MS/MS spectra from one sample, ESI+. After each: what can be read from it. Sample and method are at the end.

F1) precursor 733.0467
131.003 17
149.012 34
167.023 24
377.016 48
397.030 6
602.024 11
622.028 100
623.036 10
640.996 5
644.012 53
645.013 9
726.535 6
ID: Tentative formulas, best first: C21H27NaO25P+ (score 0.08, explains 96%). tR 6 s.

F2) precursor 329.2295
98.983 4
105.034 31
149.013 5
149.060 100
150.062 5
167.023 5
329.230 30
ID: No annotation. tR 359 s.

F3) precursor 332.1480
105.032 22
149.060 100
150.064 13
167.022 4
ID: Tentatively Diethylene glycol dibenzoate, O=C(OCCOCCOC(=O)c1ccccc1)c1ccccc1 (C18H18O5, [M+NH4]+). Class: Benzene and substituted derivatives. tR 407 s.
Candidates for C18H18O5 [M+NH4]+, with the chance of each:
- Diethylene glycol dibenzoate, O=C(OCCOCCOC(=O)c1ccccc1)c1ccccc1 51%
- other 49%
Annotated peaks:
- m/z 105.032 C7H5O+
- m/z 149.060 C9H9O2+ (C9H13NO3 lost)

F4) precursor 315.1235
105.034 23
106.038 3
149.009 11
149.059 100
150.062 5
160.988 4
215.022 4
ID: [M+H]+ of C18H18O5; probably Diethylene glycol dibenzoate, O=C(OCCOCCOC(=O)c1ccccc1)c1ccccc1 or a near isomer. tR 442 s.
Candidates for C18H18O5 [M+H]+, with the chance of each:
- Diethylene glycol dibenzoate, O=C(OCCOCCOC(=O)c1ccccc1)c1ccccc1 42%
- other 58%
Annotated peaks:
- m/z 105.034 C7H5O+
- m/z 149.059 C9H9O2+ (C9H10O3 lost)

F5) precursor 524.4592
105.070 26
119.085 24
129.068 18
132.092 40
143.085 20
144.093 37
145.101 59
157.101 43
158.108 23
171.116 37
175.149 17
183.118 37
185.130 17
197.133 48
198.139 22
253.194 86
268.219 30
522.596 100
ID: Small ions: 171.116 C13H15+, 157.101 C12H13+, 145.101 C11H13+, 143.085 C11H11+, 119.085 C9H11+, 105.070 C8H9+. tR 640 s.

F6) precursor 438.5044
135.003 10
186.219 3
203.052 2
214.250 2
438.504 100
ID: Best ion formula, uncertain: C30H64N+. tR 728 s.

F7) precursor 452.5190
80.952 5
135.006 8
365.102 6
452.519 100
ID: Best ion formula, uncertain: C31H66N+. tR 783 s.

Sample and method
Source given for the study: food metagenome
Instrument: maXis
Method: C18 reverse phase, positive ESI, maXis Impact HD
Extract: ethanol-water
Material: beverage
Project: GFOP - Food - Plate1-26;28
